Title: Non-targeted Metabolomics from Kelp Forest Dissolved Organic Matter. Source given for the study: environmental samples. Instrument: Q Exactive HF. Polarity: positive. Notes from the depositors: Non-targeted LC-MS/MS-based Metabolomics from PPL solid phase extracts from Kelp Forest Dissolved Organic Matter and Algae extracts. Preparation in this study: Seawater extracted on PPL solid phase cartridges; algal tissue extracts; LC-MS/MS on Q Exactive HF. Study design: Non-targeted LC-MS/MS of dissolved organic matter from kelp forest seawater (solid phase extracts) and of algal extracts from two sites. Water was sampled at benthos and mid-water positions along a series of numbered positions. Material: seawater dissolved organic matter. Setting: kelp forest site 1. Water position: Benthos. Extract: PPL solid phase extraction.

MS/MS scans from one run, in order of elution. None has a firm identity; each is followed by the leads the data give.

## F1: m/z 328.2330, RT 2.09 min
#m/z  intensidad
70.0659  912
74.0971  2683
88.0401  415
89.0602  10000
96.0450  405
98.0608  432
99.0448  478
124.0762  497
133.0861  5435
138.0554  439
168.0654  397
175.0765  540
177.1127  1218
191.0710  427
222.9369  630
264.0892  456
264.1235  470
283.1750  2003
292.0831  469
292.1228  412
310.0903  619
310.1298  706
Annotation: Precursor loses C2H7N to 283.1750. Tentative composition C14H34NO7+.

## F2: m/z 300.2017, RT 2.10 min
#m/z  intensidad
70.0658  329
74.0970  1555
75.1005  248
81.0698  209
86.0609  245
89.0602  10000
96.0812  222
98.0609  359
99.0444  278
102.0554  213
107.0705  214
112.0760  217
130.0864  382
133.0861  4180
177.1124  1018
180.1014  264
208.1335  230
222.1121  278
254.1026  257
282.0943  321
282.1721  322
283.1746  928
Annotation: Assigned ions: 133.0861 C6H13O3+, 89.0602 C4H9O2+. [M+NH4]+ of C12H26O7, probably Hexaethylene glycol, OCCOCCOCCOCCOCCOCCO. Class: Organooxygen compounds.
Structure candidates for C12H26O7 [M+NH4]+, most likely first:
- Hexaethylene glycol, OCCOCCOCCOCCOCCOCCO (0.86)
- something else (0.14)

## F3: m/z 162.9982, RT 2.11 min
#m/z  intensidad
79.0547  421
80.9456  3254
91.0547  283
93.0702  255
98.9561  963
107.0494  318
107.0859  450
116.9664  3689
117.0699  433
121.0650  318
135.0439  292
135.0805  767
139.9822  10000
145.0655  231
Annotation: Likely inorganic or metal-containing ion. This scan alone may not settle the call.

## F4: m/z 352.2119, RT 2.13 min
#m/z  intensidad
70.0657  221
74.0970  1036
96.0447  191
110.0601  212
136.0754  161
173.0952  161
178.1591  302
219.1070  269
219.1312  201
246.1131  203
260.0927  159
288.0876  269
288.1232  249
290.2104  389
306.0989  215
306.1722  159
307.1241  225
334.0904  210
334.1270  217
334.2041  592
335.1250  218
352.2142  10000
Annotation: Peaks explained: 178.1591 C12H20N+, 136.0754 C8H10NO+, 110.0601 C6H8NO+, 96.0447 C5H6NO+, 74.0970 C4H12N+, 70.0657 C4H8N+. Ion formula C19H30NO5+; adduct and structure open.

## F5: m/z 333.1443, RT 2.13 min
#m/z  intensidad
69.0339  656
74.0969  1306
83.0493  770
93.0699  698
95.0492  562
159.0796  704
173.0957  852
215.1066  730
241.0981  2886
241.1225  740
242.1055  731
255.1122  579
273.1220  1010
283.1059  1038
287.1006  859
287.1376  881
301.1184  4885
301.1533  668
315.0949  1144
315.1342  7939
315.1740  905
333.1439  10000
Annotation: Precursor loses H2O to 315.1342, CH4O to 301.1184. Tentative composition C17H21N2O5+. Another ion of the same compound would help confirm this.

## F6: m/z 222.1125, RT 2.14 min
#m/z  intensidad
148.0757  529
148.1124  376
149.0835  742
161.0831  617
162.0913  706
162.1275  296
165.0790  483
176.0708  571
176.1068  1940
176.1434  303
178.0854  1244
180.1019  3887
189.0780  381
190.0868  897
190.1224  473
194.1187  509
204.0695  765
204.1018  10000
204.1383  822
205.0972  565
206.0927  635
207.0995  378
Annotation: Precursor loses H2O to 204.1018, C2H2O to 180.1019, CH2O2 to 176.1068. Formula candidates: C12H16NO3+ (score 0.89, explains 33%). Top candidate: [M+H]+ of C12H15NO3. Under C12H16NO3+: peaks explained: 204.1018 C12H14NO2+, 180.1019 C10H14NO2+.

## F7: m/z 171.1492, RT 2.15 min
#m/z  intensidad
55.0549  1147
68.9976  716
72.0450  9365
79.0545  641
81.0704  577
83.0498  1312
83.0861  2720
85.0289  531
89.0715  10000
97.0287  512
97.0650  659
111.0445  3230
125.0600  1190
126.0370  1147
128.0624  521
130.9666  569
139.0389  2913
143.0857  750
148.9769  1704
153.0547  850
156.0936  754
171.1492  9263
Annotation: Peaks explained: 89.0715 C3H9N2O+, 83.0861 C6H11+, 72.0450 C3H6NO+. [M+H]+ of C9H18N2O; best candidate, uncertain: 3-Cyclohexyl-1,1-dimethylurea, CN(C)C(=O)NC1CCCCC1.
Structure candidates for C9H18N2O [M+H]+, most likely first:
- 3-Cyclohexyl-1,1-dimethylurea, CN(C)C(=O)NC1CCCCC1 (0.51)
- N,N,4,4,6-pentamethyl-5,6-dihydro-1,3-oxazin-2-amine, CC1CC(C)(C)N=C(N(C)C)O1 (0.03)
- something else (0.46)

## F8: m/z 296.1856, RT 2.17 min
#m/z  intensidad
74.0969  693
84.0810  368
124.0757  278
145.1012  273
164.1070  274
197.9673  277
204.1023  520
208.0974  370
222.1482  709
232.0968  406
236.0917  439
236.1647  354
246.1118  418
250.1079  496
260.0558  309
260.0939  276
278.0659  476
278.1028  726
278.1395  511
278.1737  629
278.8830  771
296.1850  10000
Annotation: Precursor loses C2H4O2 to 236.1647. Fragment formulas: 208.0974 C11H14NO3+, 84.0810 C5H10N+, 74.0969 C4H12N+. Tentative composition C16H26NO4+.

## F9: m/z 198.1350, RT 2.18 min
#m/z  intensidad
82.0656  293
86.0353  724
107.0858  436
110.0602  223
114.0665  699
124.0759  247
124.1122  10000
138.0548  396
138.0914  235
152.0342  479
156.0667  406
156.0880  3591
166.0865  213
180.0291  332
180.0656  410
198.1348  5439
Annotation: Precursor loses C3H6 to 156.0880. Assigned ions: 156.0880 C5H10N5O+, 114.0665 C4H8N3O+. C8H16N5O+; most likely C8H15N5O as [M+H]+. No structure assigned.

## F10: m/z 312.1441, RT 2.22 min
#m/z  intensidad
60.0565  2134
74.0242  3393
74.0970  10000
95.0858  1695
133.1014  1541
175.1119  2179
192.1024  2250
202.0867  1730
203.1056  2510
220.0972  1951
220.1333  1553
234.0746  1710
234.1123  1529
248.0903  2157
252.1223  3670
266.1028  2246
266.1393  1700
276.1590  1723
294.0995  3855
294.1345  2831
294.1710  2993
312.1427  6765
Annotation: Precursor loses H2O to 294.1345, CH2O2 to 266.1393, C2H6O to 266.1028. C15H22NO6+; most likely C15H21NO6 as [M+H]+. No structure assigned.

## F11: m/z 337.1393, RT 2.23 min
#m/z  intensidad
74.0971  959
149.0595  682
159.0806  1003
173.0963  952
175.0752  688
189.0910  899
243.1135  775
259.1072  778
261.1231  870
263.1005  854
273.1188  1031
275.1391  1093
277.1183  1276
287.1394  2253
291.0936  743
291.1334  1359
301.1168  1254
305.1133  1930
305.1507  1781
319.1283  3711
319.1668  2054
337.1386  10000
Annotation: Precursor loses CH4O to 305.1133, C2H4O2 to 277.1183. C16H21N2O6+; most likely C16H20N2O6 as [M+H]+. No structure assigned.

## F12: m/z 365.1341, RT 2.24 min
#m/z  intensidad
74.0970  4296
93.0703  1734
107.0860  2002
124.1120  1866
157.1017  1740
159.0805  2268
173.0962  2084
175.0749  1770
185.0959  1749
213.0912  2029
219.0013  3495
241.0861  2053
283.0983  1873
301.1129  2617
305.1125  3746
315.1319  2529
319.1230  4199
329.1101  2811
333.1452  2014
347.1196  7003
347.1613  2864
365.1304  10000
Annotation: Tentative composition C17H21N2O7+. Another ion of the same compound would help confirm this.

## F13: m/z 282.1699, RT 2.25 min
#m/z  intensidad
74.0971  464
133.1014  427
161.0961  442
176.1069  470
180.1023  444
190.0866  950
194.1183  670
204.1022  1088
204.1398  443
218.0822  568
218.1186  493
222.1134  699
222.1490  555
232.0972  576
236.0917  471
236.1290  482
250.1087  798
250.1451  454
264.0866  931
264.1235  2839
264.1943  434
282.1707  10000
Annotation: Precursor loses CH4O to 250.1451, C2H6O to 236.1290, C2H4O2 to 222.1490. Main product ions: 222.1134 C12H16NO3+, 204.1022 C12H14NO2+, 194.1183 C11H16NO2+. C15H24NO4+; most likely C15H23NO4 as [M+H]+. No structure assigned.

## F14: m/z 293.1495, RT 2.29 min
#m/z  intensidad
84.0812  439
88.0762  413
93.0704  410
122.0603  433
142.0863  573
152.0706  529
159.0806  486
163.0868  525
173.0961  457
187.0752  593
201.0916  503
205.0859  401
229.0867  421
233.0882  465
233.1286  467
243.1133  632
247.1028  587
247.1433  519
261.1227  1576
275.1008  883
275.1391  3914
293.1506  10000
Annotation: Precursor loses H2O to 275.1391, C2H4O2 to 233.1286. Assigned ions: 275.1391 C15H19N2O3+, 243.1133 C14H15N2O2+, 187.0752 C12H11O2+, 163.0868 C9H11N2O+, 152.0706 C8H10NO2+, 142.0863 C7H12NO2+. C15H21N2O4+; most likely C15H20N2O4 as [M+H]+. No structure assigned.
Structure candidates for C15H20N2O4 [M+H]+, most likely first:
- Epiderstatin, CC1CC(C)C(O)=NC1=CC(=O)CC1CC(=O)N=C(O)C1 (0.42)
- COC1=C(C)C(=O)C2=C(C1=O)C1CN(C)C(O)C(C2)N1C (0.04)
- something else (0.54)

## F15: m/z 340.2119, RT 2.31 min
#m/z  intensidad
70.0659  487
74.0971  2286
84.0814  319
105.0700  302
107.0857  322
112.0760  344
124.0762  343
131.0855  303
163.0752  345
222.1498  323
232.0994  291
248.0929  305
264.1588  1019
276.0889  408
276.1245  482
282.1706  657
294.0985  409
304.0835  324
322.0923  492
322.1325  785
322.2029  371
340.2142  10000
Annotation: Precursor loses H2O to 322.2029. Main product ions: 322.2029 C18H28NO4+, 282.1706 C15H24NO4+, 74.0971 C4H12N+, 70.0659 C4H8N+. Tentative composition C18H30NO5+.

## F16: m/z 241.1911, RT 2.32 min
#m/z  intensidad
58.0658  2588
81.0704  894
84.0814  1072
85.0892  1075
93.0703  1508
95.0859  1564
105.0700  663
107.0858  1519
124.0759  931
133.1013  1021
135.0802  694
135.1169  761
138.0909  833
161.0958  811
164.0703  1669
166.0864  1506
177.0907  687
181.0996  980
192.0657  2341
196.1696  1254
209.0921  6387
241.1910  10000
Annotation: Precursor loses CH3NO to 196.1696. Tentative composition C13H25N2O2+. Another ion of the same compound would help confirm this.

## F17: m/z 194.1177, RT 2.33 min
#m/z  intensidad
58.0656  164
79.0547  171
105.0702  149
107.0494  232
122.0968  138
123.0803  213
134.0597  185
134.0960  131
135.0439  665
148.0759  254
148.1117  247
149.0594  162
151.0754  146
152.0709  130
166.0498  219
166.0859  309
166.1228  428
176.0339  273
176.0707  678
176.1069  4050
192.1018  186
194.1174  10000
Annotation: Precursor loses H2O to 176.1069, CO to 166.1228, C3H9N to 135.0439. Main product ions: 176.1069 C11H14NO+, 166.1228 C10H16NO+, 135.0439 C8H7O2+. C11H16NO2+; most likely C11H15NO2 as [M+H]+. No structure assigned.

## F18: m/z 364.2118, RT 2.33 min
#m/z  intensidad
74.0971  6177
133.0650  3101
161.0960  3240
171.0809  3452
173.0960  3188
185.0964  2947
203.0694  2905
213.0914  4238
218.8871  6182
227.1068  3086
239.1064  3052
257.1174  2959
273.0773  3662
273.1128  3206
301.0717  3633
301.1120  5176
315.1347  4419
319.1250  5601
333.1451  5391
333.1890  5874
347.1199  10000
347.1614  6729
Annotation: Fragments: 173.0960 C12H13O+, 171.0809 C12H11O+, 161.0960 C11H13O+, 133.0650 C9H9O+. Tentative composition C20H30NO5+. Some main peaks are unassigned, so the spectrum may be mixed.

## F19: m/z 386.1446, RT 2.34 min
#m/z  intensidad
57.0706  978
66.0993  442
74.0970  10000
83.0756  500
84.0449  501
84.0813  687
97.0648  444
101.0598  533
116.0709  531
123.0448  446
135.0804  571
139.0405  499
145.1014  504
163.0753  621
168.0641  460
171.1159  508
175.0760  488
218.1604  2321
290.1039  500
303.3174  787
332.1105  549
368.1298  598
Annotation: Tentative composition C17H24NO9+. This scan alone may not settle the call.

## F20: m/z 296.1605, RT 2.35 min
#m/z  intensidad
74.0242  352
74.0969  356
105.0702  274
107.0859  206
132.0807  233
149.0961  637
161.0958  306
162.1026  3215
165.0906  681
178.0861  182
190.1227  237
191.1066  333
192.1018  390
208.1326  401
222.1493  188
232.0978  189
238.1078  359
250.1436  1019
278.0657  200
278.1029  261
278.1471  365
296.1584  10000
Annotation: Small ions: 162.1026 C9H12N3+, 149.0961 C10H13O+, 105.0702 C8H9+, 74.0969 C4H12N+, 74.0242 C2H4NO2+.

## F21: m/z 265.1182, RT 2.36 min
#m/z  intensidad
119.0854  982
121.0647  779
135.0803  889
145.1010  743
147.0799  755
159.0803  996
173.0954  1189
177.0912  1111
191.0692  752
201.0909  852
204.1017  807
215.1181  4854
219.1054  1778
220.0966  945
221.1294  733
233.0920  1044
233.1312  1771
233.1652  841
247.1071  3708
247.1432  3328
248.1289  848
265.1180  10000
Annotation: Precursor loses CH4O to 233.0920, CO2 to 221.1294, CH3NO to 220.0966. Fragment formulas: 233.0920 C12H13N2O3+, 177.0912 C11H13O2+, 159.0803 C11H11O+, 119.0854 C9H11+. C13H17N2O4+; most likely C13H16N2O4 as [M+H]+. No structure assigned.

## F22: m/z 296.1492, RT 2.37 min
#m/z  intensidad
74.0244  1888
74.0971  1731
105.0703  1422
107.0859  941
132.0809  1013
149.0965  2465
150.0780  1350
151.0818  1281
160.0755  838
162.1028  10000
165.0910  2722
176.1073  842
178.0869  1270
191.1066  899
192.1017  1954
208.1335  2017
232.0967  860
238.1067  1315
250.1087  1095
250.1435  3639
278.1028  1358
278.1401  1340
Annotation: Precursor loses H2O to 278.1401, CH2O2 to 250.1435, C2H6O to 250.1087. Small ions: 162.1028 C9H12N3+, 150.0780 C6H8N5+, 149.0965 C10H13O+, 105.0703 C8H9+, 74.0971 C4H12N+.
